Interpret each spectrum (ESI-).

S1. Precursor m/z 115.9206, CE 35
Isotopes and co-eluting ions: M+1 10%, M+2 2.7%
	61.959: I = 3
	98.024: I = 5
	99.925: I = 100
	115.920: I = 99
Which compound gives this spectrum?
Reads as inorganic or metal-containing ion. A better scan would help confirm this. Observed at 13.5 min.

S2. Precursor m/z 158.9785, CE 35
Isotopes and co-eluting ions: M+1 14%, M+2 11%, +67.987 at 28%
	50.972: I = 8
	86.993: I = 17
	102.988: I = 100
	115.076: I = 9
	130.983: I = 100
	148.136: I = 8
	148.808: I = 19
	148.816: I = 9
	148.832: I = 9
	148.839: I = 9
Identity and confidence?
Reads as magnesium adduct ion (MgC3H3O6-). Observed at 13.5 min.

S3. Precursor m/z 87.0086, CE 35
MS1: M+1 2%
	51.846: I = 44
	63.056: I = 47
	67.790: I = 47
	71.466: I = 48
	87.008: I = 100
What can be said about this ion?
Best ion formula, uncertain: C3H3O3-. May be an in-source fragment. Some main peaks are unassigned, so the spectrum may be mixed. Observed at 13.6 min.

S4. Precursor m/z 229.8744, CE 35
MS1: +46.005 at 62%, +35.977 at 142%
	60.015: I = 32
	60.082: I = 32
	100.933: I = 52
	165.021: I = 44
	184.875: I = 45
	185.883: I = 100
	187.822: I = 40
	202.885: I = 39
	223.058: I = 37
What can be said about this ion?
Reads as inorganic or metal-containing ion. Observed at 13.6 min.

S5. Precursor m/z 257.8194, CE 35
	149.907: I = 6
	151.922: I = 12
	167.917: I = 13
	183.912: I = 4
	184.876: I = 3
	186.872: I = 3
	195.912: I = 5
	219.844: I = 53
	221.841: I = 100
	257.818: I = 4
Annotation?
Reads as inorganic or metal-containing ion. Observed at 13.6 min.

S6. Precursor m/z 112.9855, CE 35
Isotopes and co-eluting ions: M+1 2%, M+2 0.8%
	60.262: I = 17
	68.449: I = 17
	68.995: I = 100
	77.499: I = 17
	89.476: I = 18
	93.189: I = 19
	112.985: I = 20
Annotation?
C2F3O2-; most likely C2HF3O2 as [M-H]-. No structure assigned. A better scan would help confirm this. Observed at 13.6 min.
Possible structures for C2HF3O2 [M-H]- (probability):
  Trifluoroacetic acid, O=C(O)C(F)(F)F (27%)
  2,2-difluoro-2-hydroxyacetyl fluoride, O=C(F)C(O)(F)F (8%)
  other (65%)
Assigned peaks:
  m/z 68.995 CF3- (CO2 lost)
  m/z 112.985 C2F3O2- (precursor)

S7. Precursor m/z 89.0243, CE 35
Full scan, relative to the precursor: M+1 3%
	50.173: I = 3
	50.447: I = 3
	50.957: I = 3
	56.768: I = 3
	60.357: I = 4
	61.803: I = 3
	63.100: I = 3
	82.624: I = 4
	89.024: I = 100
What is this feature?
Best ion formula, uncertain: C3H5O3-. A better scan would help confirm this. Observed at 13.6 min.

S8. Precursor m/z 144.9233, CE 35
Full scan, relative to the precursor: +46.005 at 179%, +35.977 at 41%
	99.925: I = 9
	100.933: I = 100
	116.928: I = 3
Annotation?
Reads as inorganic or metal-containing ion. Observed at 13.6 min.

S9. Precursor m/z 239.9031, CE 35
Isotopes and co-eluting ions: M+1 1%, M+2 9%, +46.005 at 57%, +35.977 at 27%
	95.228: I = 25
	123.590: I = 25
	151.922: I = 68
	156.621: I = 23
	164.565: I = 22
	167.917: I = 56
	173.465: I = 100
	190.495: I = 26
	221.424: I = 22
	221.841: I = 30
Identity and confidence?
Reads as inorganic or metal-containing ion. A better scan would help confirm this. Observed at 13.6 min.

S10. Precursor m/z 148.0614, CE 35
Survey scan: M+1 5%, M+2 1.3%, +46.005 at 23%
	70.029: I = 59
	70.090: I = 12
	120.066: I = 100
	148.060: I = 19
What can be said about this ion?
Best ion formula, uncertain: C5H10NO4-. Observed at 13.6 min.
Assigned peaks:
  m/z 70.029 C3H4NO- (C2H6O3 lost)
  m/z 120.066 C4H10NO3- (CO lost)
  m/z 148.060 C5H10NO4- (precursor)

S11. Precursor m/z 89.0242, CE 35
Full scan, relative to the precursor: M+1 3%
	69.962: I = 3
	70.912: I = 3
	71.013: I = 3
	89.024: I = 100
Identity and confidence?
Best ion formula, uncertain: C3H5O3-. Observed at 13.7 min.

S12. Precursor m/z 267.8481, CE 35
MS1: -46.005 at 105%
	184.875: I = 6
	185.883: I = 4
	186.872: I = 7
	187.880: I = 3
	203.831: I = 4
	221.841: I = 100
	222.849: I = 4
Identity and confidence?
Reads as inorganic or metal-containing ion. Observed at 13.7 min.

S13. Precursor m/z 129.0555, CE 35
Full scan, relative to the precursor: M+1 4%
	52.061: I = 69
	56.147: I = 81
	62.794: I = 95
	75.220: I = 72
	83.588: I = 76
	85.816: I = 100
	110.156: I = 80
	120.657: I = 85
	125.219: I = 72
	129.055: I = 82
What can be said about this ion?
Best ion formula, uncertain: C6H9O3-. A better scan would help confirm this. Some main peaks are unassigned, so the spectrum may be mixed. Observed at 13.7 min.

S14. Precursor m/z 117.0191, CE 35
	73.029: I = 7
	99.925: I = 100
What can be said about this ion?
C4H5O4-; most likely C4H6O4 as [M-H]-. No structure assigned. The spectrum may be mixed. Observed at 13.8 min.

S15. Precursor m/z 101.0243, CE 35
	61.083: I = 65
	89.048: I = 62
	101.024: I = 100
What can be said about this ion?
Ion formula C4H5O3-; adduct and structure open. A better scan would help confirm this. The spectrum may be mixed. Observed at 13.8 min.

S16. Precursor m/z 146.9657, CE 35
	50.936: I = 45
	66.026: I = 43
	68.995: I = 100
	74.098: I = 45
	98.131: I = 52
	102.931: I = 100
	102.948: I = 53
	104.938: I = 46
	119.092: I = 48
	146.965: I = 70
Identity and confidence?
Reads as inorganic or metal-containing ion. A better scan would help confirm this. Observed at 13.8 min.

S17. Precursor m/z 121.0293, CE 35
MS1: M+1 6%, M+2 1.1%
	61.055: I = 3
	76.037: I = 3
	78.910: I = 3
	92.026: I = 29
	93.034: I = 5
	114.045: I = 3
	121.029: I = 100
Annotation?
Tentatively 4-hydroxybenzaldehyde, O=Cc1ccc(O)cc1 (C7H6O2, [M-H]-). Class: Organooxygen compounds. Observed at 13.8 min.
Possible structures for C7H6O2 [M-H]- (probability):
  4-hydroxybenzaldehyde, O=Cc1ccc(O)cc1 (53%)
  3-Hydroxybenzaldehyde, O=Cc1cccc(O)c1 (7%)
  2-Hydroxybenzaldehyde, O=Cc1ccccc1O (4%)
  other (36%)
Assigned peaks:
  m/z 92.026 C6H4O-•
  m/z 93.034 C6H5O- (CO lost)
  m/z 121.029 C7H5O2- (precursor)

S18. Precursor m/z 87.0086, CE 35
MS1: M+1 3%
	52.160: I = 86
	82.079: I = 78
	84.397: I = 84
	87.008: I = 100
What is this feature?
Ion formula C3H3O3-; adduct and structure open. May be an in-source fragment. Some main peaks are unassigned, so the spectrum may be mixed. Observed at 13.8 min.

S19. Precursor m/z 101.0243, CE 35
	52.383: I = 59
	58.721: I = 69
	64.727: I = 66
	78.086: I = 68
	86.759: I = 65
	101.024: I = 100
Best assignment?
Ion formula C4H5O3-; adduct and structure open. A better scan would help confirm this. Some main peaks are unassigned, so the spectrum may be mixed. The spectrum may be mixed. Observed at 13.9 min.

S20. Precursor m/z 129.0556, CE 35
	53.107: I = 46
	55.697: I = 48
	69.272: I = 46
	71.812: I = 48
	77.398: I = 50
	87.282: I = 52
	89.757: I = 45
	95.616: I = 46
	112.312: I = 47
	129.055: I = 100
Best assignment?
Best ion formula, uncertain: C6H9O3-. A better scan would help confirm this. Some main peaks are unassigned, so the spectrum may be mixed. The spectrum may be mixed. Observed at 13.9 min.

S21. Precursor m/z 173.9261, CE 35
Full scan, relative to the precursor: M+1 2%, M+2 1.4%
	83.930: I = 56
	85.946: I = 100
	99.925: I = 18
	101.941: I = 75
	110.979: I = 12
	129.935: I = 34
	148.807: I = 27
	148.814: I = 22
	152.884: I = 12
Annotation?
Reads as inorganic or metal-containing ion. Observed at 13.9 min.

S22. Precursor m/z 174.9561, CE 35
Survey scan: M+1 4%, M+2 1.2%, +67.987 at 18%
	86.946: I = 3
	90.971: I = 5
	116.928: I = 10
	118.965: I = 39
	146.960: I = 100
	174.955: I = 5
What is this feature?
Reads as calcium adduct ion (CaC3H3O6-). Observed at 13.9 min.

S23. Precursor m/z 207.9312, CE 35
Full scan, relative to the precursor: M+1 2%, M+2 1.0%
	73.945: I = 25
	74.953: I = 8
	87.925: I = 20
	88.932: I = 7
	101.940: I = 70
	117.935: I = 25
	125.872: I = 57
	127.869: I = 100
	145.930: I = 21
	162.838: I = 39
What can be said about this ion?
Reads as inorganic or metal-containing ion. Observed at 13.9 min.

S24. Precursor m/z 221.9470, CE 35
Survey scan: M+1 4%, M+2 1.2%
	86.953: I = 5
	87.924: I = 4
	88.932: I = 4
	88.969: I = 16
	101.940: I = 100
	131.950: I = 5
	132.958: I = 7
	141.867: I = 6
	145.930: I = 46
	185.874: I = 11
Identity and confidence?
Reads as inorganic or metal-containing ion. Observed at 13.9 min.

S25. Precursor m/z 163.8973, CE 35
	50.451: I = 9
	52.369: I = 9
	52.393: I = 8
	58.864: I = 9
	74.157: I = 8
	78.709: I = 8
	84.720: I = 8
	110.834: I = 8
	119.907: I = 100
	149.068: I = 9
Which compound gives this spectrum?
Reads as inorganic or metal-containing ion. A better scan would help confirm this. The spectrum may be mixed. Observed at 13.9 min.

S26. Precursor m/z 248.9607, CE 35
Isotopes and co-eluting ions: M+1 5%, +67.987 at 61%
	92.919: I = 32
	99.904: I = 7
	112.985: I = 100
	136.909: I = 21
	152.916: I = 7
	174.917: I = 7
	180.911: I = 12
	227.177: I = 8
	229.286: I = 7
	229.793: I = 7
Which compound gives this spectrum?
Reads as inorganic or metal-containing ion. A better scan would help confirm this. Observed at 13.9 min.

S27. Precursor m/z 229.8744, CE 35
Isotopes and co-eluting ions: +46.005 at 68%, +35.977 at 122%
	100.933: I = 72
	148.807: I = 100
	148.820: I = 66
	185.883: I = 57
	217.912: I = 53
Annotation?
Reads as inorganic or metal-containing ion. Observed at 13.9 min.

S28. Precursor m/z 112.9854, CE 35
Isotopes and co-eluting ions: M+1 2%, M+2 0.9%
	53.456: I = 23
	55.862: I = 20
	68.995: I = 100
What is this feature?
C2F3O2-; most likely C2HF3O2 as [M-H]-. No structure assigned. A better scan would help confirm this. Observed at 14.0 min.
Possible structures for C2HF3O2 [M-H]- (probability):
  Trifluoroacetic acid, O=C(O)C(F)(F)F (43%)
  2,2-difluoro-2-hydroxyacetyl fluoride, O=C(F)C(O)(F)F (6%)
  other (51%)
Assigned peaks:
  m/z 68.995 CF3- (CO2 lost)

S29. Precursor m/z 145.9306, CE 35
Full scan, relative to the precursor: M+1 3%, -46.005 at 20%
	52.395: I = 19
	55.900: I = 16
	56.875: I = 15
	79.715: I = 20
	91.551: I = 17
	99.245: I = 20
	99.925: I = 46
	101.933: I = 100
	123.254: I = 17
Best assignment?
Reads as inorganic or metal-containing ion. A better scan would help confirm this. Observed at 14.0 min.

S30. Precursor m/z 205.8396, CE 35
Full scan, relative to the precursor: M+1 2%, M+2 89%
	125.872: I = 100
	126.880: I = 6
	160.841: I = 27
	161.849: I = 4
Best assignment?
Reads as inorganic or metal-containing ion. Observed at 14.0 min.

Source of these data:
Sample origin: Homo sapiens
Mass spectrometer: Thermo Fusion Tribrid Orbitrap
Preparation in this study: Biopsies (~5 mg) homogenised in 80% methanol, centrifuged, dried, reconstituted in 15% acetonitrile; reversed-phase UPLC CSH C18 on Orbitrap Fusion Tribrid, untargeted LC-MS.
Clinical group: non-IBD control
Material: colon biopsy
Treatment: none (non-IBD control)
This injection: factor: Control; chromatography: Reversed phase; ACQUITY UPLC CSH C18 (100 x 1 mm, 1.7 um)
Study: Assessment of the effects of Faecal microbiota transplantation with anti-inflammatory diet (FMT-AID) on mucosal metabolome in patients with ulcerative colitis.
